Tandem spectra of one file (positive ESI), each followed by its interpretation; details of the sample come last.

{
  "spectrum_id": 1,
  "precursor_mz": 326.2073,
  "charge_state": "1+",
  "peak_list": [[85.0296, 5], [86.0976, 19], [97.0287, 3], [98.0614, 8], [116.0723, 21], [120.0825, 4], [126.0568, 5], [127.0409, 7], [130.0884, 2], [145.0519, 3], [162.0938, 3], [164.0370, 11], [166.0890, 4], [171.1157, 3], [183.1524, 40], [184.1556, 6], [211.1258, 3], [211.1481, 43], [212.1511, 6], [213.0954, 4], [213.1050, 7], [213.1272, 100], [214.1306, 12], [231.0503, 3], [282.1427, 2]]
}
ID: Ion formula C16H28N3O4+; adduct and structure open. A better scan would help confirm this. Observed at 54 s.

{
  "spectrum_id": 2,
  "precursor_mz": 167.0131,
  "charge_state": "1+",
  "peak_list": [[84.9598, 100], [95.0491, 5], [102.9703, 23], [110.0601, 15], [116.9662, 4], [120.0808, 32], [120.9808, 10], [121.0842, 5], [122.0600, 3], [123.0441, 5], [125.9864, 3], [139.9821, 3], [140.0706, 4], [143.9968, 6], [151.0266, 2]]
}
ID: Reads as calcium adduct ion (CaC5H7N2O2+). Observed at 54 s.

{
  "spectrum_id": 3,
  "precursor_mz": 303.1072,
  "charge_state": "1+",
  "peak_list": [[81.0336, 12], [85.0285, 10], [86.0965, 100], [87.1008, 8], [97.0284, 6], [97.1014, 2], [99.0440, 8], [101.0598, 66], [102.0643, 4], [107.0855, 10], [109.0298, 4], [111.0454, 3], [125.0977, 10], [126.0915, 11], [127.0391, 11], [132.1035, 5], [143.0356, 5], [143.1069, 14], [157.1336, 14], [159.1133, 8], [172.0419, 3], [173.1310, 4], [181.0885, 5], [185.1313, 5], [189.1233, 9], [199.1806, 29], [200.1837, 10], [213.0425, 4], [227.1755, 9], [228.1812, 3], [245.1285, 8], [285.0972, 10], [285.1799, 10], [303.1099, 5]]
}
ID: By mass alone: 143.1069 C8H15O2+, 127.0391 C6H7O3+, 126.0915 C7H12NO+, 107.0855 C8H11+, 101.0598 C5H9O2+, 99.0440 C5H7O2+, 97.0284 C5H5O2+, 86.0965 C5H12N+, 85.0285 C4H5O2+, 81.0336 C5H5O+. No confident formula. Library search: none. Observed at 55 s.

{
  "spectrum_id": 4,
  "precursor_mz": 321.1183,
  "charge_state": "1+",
  "peak_list": [[76.0221, 4], [81.0337, 52, "C5H5O+"], [82.0376, 3], [85.0285, 56, "C4H5O2+"], [87.0085, 15, "C3H3O3+"], [90.0555, 5], [97.0285, 37, "C5H5O2+"], [99.0442, 27, "C5H7O2+"], [101.0598, 70, "C5H9O2+"], [103.0397, 3], [105.0188, 5, "C3H5O4+"], [109.0285, 48, "C6H5O2+"], [127.0389, 100, "C6H7O3+"], [128.0433, 5], [141.0923, 4], [142.0322, 56], [145.0511, 9], [157.0877, 5], [170.0269, 24], [173.1309, 21], [176.0388, 5], [177.0551, 27, "C10H9O3+"], [181.0875, 5], [193.0660, 8], [199.0555, 4], [199.0993, 10], [204.0308, 3], [213.0410, 4], [231.0529, 13], [234.1128, 35], [251.1440, 4], [257.0625, 3], [259.0744, 21], [285.0996, 5], [294.0640, 4], [305.1898, 10]]
}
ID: Ion formula probably C13H21O9+. Observed at 56 s.

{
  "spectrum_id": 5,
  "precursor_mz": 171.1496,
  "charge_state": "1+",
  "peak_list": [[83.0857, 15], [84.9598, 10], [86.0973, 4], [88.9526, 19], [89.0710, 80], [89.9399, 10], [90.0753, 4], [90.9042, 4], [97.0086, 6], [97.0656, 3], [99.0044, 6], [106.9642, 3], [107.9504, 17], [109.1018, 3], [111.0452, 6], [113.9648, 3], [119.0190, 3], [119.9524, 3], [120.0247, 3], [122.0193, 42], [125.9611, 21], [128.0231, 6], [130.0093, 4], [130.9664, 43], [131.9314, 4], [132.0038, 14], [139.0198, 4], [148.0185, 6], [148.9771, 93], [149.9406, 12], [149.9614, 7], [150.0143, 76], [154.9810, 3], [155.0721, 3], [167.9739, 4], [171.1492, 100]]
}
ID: Ion formula probably C9H19N2O+. A better scan would help confirm this. Much of the strong signal is not assigned to this ion. Observed at 56 s.

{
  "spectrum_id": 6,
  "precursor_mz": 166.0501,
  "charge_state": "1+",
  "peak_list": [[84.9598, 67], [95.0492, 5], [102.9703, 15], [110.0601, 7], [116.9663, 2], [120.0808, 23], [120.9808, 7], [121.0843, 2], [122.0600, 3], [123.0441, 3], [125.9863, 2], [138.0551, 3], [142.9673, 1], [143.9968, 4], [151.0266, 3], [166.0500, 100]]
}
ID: Ion formula C8H8NO3+; adduct and structure open. A better scan would help confirm this. Much of the strong signal is not assigned to this ion. Observed at 59 s.

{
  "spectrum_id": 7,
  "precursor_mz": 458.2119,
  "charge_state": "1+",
  "peak_list": [[86.0971, 2, "C5H12N+"], [136.0768, 2], [140.0682, 16, "C5H11NNaO2+"], [183.0767, 9, "C8H11N2O3+"], [188.0728, 4], [209.0564, 5, "C9H9N2O4+"], [219.0206, 2], [237.0305, 1], [237.0845, 27, "C9H14N2NaO4+"], [238.0903, 2], [244.1321, 1], [268.0163, 1], [279.1371, 5], [286.0268, 2], [296.1573, 36, "C12H23N3NaO4+"], [297.1668, 5], [308.1627, 7, "C17H24O5+•"], [310.0263, 2], [338.1684, 41, "C14H25N3NaO5+"], [339.1729, 7], [366.1288, 1], [368.1870, 1], [380.1845, 1], [381.3178, 1], [422.1976, 5], [458.2109, 100, "C18H33N3NaO9+ precursor"]]
}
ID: Ion formula probably C18H33N3NaO9+. Another ion of the same compound would help confirm this. Observed at 64 s.

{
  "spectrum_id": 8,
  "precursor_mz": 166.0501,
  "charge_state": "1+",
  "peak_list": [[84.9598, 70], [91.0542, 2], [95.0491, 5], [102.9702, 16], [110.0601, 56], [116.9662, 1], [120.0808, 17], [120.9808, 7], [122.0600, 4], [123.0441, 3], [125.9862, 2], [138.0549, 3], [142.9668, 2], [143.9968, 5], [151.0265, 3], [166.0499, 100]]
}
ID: Reads as calcium adduct ion (CaC2H12N3O3+). Observed at 65 s.

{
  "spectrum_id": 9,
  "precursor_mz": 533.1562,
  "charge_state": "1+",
  "peak_list": [[76.0224, 5, "C2H6NS+"], [84.0452, 3], [85.0295, 4], [109.0296, 4], [110.0601, 8, "C6H8NO+"], [130.0515, 7], [138.0565, 4], [146.0600, 18, "C9H8NO+"], [159.0937, 4], [162.0227, 7, "C5H8NO3S+"], [162.0549, 37, "C9H8NO2+"], [163.0588, 9], [166.0499, 7, "C8H8NO3+"], [168.0654, 14, "C8H10NO3+"], [170.0290, 4], [177.0328, 30], [179.0511, 11, "C8H9N3S+•"], [188.0706, 100, "C11H10NO2+"], [189.0763, 5], [190.0500, 14, "C10H8NO3+"], [196.0428, 35, "C9H10NO2S+"], [197.0472, 4], [198.0222, 12, "C8H8NO3S+"], [205.0972, 27, "C11H13N2O2+"], [208.0603, 26, "C10H10NO4+"], [209.0667, 5, "C8H9N4O3+"], [210.0218, 12, "C9H8NO3S+"], [231.0469, 4], [233.0632, 6, "C13H13O2S+"], [251.0478, 11], [288.0704, 5], [299.0699, 10, "C12H15N2O5S+"], [308.0956, 5, "C15H18NO4S+"], [337.0547, 5], [354.0817, 5], [426.1027, 4]]
}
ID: Ion formula probably C20H29N4O11S+. A better scan would help confirm this. Observed at 70 s.

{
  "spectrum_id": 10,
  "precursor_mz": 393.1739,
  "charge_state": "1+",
  "peak_list": [[86.0974, 1], [116.0706, 2], [128.1072, 1], [136.0770, 1], [149.0236, 2, "C8H5O3+"], [150.0288, 1], [164.1080, 1], [194.0470, 1], [231.0993, 1], [231.1203, 10, "C9H20NaO5+"], [232.1238, 1], [233.0569, 1], [251.1060, 1], [308.1734, 1], [309.1796, 3], [339.1940, 1], [352.1075, 1], [356.1955, 1], [357.2054, 1], [393.1732, 100, "C15H30NaO10+ precursor"]]
}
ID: Ion C15H30NaO10+, likely [M+Na]+ of C15H30O10; structure open. A better scan would help confirm this. Observed at 71 s.

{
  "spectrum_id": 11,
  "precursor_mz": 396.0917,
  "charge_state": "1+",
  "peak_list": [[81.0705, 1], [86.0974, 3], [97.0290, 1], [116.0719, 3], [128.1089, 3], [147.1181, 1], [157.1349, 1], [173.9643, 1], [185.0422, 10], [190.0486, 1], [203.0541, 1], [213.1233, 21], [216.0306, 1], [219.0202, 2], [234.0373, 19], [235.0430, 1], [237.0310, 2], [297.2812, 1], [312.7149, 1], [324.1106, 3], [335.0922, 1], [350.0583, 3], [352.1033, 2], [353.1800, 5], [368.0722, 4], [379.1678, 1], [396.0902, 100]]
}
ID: Ion formula probably C15H19NNaO10+. Observed at 71 s.

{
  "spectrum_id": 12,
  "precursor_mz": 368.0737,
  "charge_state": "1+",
  "peak_list": [[81.0342, 3], [85.0294, 19, "C4H5O2+"], [90.0315, 3], [97.0290, 7, "C5H5O2+"], [99.0450, 3], [107.0724, 2], [108.1032, 3], [109.0297, 3], [127.0405, 14], [130.0878, 10], [145.0512, 10], [162.0274, 3], [162.0550, 100, "C9H8NO2+"], [163.0616, 3], [171.1032, 3], [176.0082, 2], [190.0496, 29, "C10H8NO3+"], [208.0638, 44], [211.2559, 3], [227.1405, 7], [234.9926, 10], [242.0360, 3], [307.1883, 4], [327.0228, 13], [328.0231, 4], [350.1726, 4], [351.1715, 12]]
}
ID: Ion C14H19KNO8+, likely [M+K]+ of C14H19NO8; structure open. Another ion of the same compound would help confirm this. Observed at 72 s.

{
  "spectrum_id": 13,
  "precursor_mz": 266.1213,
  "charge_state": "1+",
  "peak_list": [[145.0285, 5, "C9H5O2+"], [147.0441, 53, "C9H7O2+"], [148.0477, 6], [177.0545, 19], [178.0583, 4], [204.1020, 100, "C12H14NO2+ (loss of C2H6S)"], [205.1055, 16]]
}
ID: Ion C14H20NO2S+, likely [M]+ of C14H20NO2S; structure open. Observed at 73 s.
Possible structures for C14H20NO2S [M]+ (probability): C[S+](C)CCCNC(=O)C=Cc1ccc(O)cc1 (in silico), p=0.24 | other, p=0.76

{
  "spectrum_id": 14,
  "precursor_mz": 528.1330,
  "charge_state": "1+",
  "peak_list": [[113.9879, 2], [140.0694, 4], [144.0670, 4], [157.0488, 3], [161.0942, 10, "C9H14NaO+"], [170.0213, 77, "C8H5NNaO2+"], [171.0265, 3], [173.1930, 2], [185.0446, 12, "C8H9O5+"], [188.0315, 15, "C8H7NNaO3+"], [201.0405, 2], [203.0546, 3], [207.0874, 2], [350.0845, 100, "C14H17NNaO8+"], [351.0889, 21]]
}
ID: Likely DIBOA + O-Hex-Hex, O=C1C(OC2OC(CO)C(OC3OC(CO)C(O)C(O)C3O)C(O)C2O)Oc2ccccc2N1O or a close isomer (C20H27NO14, [M+Na]+). Likely class: Benzoxazines. Another ion of the same compound would help confirm this. Observed at 74 s.

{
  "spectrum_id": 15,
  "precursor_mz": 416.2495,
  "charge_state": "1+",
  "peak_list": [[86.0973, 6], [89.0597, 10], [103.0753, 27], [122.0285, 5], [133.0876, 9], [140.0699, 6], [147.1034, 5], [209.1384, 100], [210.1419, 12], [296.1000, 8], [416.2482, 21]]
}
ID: By mass alone: 103.0753 C5H11O2+, 89.0597 C4H9O2+. Formula candidates: C17H38NO10+, score 0.33. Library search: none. Observed at 75 s.

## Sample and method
Source: Zea mays
MS platform: Q-Exactive
Preparation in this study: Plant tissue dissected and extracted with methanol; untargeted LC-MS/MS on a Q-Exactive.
Extract: methanol
Material: corn plant tissue
Treatment: untreated control
Title: Corn-Bacillus Interaction V
Keywords: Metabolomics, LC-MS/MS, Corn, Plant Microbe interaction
